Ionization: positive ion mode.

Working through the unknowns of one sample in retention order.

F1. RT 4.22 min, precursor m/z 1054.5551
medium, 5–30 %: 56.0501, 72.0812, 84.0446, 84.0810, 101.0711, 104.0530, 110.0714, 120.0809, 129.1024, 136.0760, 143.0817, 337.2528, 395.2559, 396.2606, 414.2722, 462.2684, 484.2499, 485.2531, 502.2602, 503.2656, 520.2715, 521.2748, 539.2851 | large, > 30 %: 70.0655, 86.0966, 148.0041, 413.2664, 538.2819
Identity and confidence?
Low-mass fragments fit 143.0817 C6H11N2O2+, 136.0760 C8H10NO+, 129.1024 C6H13N2O+, 120.0809 C8H10N+, 110.0714 C5H8N3+, 101.0711 C4H9N2O+, 86.0966 C5H12N+, 84.0810 C5H10N+, 84.0446 C4H6NO+, 72.0812 C4H10N+, 70.0655 C4H8N+, 56.0501 C3H6N+. No formula scored well. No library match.

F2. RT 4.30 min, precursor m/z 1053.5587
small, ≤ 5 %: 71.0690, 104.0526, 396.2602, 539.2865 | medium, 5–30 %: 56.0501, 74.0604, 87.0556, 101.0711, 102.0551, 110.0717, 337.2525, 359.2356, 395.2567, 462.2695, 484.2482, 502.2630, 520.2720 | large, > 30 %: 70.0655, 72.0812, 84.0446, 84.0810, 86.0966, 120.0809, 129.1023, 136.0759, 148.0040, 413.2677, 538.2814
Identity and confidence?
Low-mass fragments fit 136.0759 C8H10NO+, 129.1023 C6H13N2O+, 120.0809 C8H10N+, 102.0551 C4H8NO2+, 101.0711 C4H9N2O+, 87.0556 C3H7N2O+, 86.0966 C5H12N+, 84.0810 C5H10N+, 84.0446 C4H6NO+, 74.0604 C3H8NO+, 72.0812 C4H10N+, 70.0655 C4H8N+, 56.0501 C3H6N+. No formula scored well. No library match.

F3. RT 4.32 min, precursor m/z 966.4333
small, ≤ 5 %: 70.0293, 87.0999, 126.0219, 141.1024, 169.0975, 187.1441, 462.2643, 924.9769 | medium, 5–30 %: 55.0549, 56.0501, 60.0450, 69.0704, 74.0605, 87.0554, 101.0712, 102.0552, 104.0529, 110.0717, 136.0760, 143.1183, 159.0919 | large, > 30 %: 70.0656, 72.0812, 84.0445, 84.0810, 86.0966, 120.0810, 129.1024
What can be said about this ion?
Low-mass fragments fit 159.0919 C10H11N2+, 143.1183 C7H15N2O+, 136.0760 C8H10NO+, 129.1024 C6H13N2O+, 120.0810 C8H10N+, 102.0552 C4H8NO2+, 101.0712 C4H9N2O+, 87.0554 C3H7N2O+, 86.0966 C5H12N+, 84.0810 C5H10N+, 84.0445 C4H6NO+, 74.0605 C3H8NO+, 72.0812 C4H10N+, 70.0656 C4H8N+, 69.0704 C5H9+, 60.0450 C2H6NO+, 56.0501 C3H6N+, 55.0549 C4H7+. No formula scored well. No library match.

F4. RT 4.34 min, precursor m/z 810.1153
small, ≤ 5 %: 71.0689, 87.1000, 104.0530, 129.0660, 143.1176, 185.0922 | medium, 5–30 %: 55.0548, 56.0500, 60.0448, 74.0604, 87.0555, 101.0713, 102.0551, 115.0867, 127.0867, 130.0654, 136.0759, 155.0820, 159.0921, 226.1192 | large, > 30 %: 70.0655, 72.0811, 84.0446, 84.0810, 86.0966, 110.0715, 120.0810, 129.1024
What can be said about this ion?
Low-mass fragments fit 159.0921 C10H11N2+, 155.0820 C7H11N2O2+, 136.0759 C8H10NO+, 130.0654 C9H8N+, 129.1024 C6H13N2O+, 127.0867 C6H11N2O+, 120.0810 C8H10N+, 115.0867 C5H11N2O+, 110.0715 C5H8N3+, 102.0551 C4H8NO2+, 101.0713 C4H9N2O+, 87.0555 C3H7N2O+, 86.0966 C5H12N+, 84.0810 C5H10N+, 84.0446 C4H6NO+, 74.0604 C3H8NO+, 72.0811 C4H10N+, 70.0655 C4H8N+, 60.0448 C2H6NO+, 56.0500 C3H6N+, 55.0548 C4H7+. No formula scored well. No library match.

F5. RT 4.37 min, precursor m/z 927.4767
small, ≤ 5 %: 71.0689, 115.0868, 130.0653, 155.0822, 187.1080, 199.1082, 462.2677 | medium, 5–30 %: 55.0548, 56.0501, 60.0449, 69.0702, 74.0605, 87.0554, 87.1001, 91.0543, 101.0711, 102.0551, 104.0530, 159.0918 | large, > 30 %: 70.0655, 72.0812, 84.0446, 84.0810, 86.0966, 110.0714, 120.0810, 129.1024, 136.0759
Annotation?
Low-mass fragments fit 159.0918 C10H11N2+, 136.0759 C8H10NO+, 129.1024 C6H13N2O+, 120.0810 C8H10N+, 110.0714 C5H8N3+, 102.0551 C4H8NO2+, 101.0711 C4H9N2O+, 91.0543 C7H7+, 87.0554 C3H7N2O+, 86.0966 C5H12N+, 84.0810 C5H10N+, 84.0446 C4H6NO+, 74.0605 C3H8NO+, 72.0812 C4H10N+, 70.0655 C4H8N+, 69.0702 C5H9+, 60.0449 C2H6NO+, 56.0501 C3H6N+, 55.0548 C4H7+. No formula scored well. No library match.

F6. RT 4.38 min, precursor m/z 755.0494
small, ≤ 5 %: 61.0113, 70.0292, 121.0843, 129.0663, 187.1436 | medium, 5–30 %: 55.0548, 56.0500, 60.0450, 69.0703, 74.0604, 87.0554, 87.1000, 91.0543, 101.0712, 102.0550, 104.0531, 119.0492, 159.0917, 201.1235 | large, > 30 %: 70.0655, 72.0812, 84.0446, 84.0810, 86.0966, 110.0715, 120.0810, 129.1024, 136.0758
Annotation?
Low-mass fragments fit 159.0917 C10H11N2+, 136.0758 C8H10NO+, 129.1024 C6H13N2O+, 120.0810 C8H10N+, 110.0715 C5H8N3+, 102.0550 C4H8NO2+, 101.0712 C4H9N2O+, 91.0543 C7H7+, 87.0554 C3H7N2O+, 86.0966 C5H12N+, 84.0810 C5H10N+, 84.0446 C4H6NO+, 74.0604 C3H8NO+, 72.0812 C4H10N+, 70.0655 C4H8N+, 69.0703 C5H9+, 60.0450 C2H6NO+, 56.0500 C3H6N+, 55.0548 C4H7+. No formula scored well. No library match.

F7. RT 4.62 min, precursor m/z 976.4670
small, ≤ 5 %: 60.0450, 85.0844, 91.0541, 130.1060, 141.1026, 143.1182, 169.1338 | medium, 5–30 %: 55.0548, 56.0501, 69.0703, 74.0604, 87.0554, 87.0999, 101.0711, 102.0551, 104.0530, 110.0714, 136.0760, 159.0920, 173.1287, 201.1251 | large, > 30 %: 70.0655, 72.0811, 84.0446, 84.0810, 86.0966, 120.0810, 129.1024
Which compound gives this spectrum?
Low-mass fragments fit 173.1287 C8H17N2O2+, 159.0920 C10H11N2+, 136.0760 C8H10NO+, 129.1024 C6H13N2O+, 120.0810 C8H10N+, 110.0714 C5H8N3+, 102.0551 C4H8NO2+, 101.0711 C4H9N2O+, 87.0554 C3H7N2O+, 86.0966 C5H12N+, 84.0810 C5H10N+, 84.0446 C4H6NO+, 74.0604 C3H8NO+, 72.0811 C4H10N+, 70.0655 C4H8N+, 69.0703 C5H9+, 56.0501 C3H6N+, 55.0548 C4H7+. No formula scored well. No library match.

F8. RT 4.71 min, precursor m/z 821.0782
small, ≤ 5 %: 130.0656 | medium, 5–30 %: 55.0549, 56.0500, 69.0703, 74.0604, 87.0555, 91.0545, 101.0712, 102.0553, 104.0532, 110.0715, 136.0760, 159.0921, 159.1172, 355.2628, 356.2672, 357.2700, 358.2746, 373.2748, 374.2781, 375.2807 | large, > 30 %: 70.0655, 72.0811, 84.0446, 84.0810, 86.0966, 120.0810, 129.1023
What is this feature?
Low-mass fragments fit 159.1172 C12H15+, 159.0921 C10H11N2+, 136.0760 C8H10NO+, 129.1023 C6H13N2O+, 120.0810 C8H10N+, 110.0715 C5H8N3+, 102.0553 C4H8NO2+, 101.0712 C4H9N2O+, 91.0545 C7H7+, 87.0555 C3H7N2O+, 86.0966 C5H12N+, 84.0810 C5H10N+, 84.0446 C4H6NO+, 74.0604 C3H8NO+, 72.0811 C4H10N+, 70.0655 C4H8N+, 69.0703 C5H9+, 56.0500 C3H6N+, 55.0549 C4H7+. No formula scored well. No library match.

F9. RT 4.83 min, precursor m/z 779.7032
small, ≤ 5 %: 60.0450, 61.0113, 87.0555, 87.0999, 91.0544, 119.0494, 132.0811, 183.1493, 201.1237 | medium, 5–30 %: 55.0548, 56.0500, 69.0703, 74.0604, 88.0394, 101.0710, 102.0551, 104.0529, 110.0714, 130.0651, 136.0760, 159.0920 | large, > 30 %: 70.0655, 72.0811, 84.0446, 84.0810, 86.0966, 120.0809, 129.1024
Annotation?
Low-mass fragments fit 159.0920 C10H11N2+, 136.0760 C8H10NO+, 130.0651 C9H8N+, 129.1024 C6H13N2O+, 120.0809 C8H10N+, 110.0714 C5H8N3+, 102.0551 C4H8NO2+, 101.0710 C4H9N2O+, 88.0394 C3H6NO2+, 86.0966 C5H12N+, 84.0810 C5H10N+, 84.0446 C4H6NO+, 74.0604 C3H8NO+, 72.0811 C4H10N+, 70.0655 C4H8N+, 69.0703 C5H9+, 56.0500 C3H6N+, 55.0548 C4H7+. No formula scored well. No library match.

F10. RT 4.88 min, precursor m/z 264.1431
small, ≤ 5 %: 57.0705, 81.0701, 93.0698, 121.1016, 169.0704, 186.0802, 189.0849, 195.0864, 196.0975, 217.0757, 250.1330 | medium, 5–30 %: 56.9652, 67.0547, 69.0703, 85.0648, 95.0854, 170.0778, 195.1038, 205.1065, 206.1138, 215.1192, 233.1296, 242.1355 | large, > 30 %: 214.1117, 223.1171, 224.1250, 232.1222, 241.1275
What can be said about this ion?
Low-mass fragments fit 95.0854 C7H11+, 85.0648 C5H9O+, 69.0703 C5H9+, 67.0547 C5H7+. No formula scored well. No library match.

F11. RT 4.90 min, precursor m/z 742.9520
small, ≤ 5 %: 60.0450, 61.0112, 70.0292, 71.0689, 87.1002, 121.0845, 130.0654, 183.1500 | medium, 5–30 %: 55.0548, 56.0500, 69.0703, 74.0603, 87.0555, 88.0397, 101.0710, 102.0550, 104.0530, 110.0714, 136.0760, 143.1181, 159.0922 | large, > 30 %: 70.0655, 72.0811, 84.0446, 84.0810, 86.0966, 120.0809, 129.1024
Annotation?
Low-mass fragments fit 159.0922 C10H11N2+, 143.1181 C7H15N2O+, 136.0760 C8H10NO+, 129.1024 C6H13N2O+, 120.0809 C8H10N+, 110.0714 C5H8N3+, 102.0550 C4H8NO2+, 101.0710 C4H9N2O+, 88.0397 C3H6NO2+, 87.0555 C3H7N2O+, 86.0966 C5H12N+, 84.0810 C5H10N+, 84.0446 C4H6NO+, 74.0603 C3H8NO+, 72.0811 C4H10N+, 70.0655 C4H8N+, 69.0703 C5H9+, 56.0500 C3H6N+, 55.0548 C4H7+. No formula scored well. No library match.

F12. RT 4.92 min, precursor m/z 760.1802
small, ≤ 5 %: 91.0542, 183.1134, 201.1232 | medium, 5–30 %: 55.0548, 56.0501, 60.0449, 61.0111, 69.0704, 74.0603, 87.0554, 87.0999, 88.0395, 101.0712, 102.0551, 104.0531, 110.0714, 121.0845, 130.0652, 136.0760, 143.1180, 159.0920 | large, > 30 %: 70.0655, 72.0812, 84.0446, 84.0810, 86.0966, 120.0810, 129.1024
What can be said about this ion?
Low-mass fragments fit 159.0920 C10H11N2+, 143.1180 C7H15N2O+, 136.0760 C8H10NO+, 130.0652 C9H8N+, 129.1024 C6H13N2O+, 120.0810 C8H10N+, 110.0714 C5H8N3+, 102.0551 C4H8NO2+, 101.0712 C4H9N2O+, 88.0395 C3H6NO2+, 87.0554 C3H7N2O+, 86.0966 C5H12N+, 84.0810 C5H10N+, 84.0446 C4H6NO+, 74.0603 C3H8NO+, 72.0812 C4H10N+, 70.0655 C4H8N+, 69.0704 C5H9+, 60.0449 C2H6NO+, 56.0501 C3H6N+, 55.0548 C4H7+. No formula scored well. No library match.

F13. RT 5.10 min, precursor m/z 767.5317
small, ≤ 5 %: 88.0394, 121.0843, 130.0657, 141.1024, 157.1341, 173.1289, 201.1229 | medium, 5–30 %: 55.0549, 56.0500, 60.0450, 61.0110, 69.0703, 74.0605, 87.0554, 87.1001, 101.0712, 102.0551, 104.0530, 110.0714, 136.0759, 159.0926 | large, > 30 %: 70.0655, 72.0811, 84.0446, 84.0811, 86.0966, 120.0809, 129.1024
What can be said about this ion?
Low-mass fragments fit 159.0926 C10H11N2+, 136.0759 C8H10NO+, 129.1024 C6H13N2O+, 120.0809 C8H10N+, 110.0714 C5H8N3+, 102.0551 C4H8NO2+, 101.0712 C4H9N2O+, 87.0554 C3H7N2O+, 86.0966 C5H12N+, 84.0811 C5H10N+, 84.0446 C4H6NO+, 74.0605 C3H8NO+, 72.0811 C4H10N+, 70.0655 C4H8N+, 69.0703 C5H9+, 60.0450 C2H6NO+, 56.0500 C3H6N+, 55.0549 C4H7+. No formula scored well. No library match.

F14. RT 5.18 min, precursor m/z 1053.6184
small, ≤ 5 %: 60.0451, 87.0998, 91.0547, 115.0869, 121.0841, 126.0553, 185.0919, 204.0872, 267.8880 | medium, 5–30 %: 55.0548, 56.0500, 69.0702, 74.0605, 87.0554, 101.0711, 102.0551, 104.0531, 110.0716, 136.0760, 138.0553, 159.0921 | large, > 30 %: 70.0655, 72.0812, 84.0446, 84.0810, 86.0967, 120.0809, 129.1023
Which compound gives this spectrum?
Low-mass fragments fit 159.0921 C10H11N2+, 138.0553 C7H8NO2+, 136.0760 C8H10NO+, 129.1023 C6H13N2O+, 120.0809 C8H10N+, 110.0716 C5H8N3+, 102.0551 C4H8NO2+, 101.0711 C4H9N2O+, 87.0554 C3H7N2O+, 86.0967 C5H12N+, 84.0810 C5H10N+, 84.0446 C4H6NO+, 74.0605 C3H8NO+, 72.0812 C4H10N+, 70.0655 C4H8N+, 69.0702 C5H9+, 56.0500 C3H6N+, 55.0548 C4H7+. No formula scored well. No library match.

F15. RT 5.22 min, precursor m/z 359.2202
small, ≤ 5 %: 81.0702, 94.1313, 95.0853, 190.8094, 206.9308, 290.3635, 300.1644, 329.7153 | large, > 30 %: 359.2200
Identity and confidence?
Ion formula probably C22H31O4+. This scan alone may not settle the call.
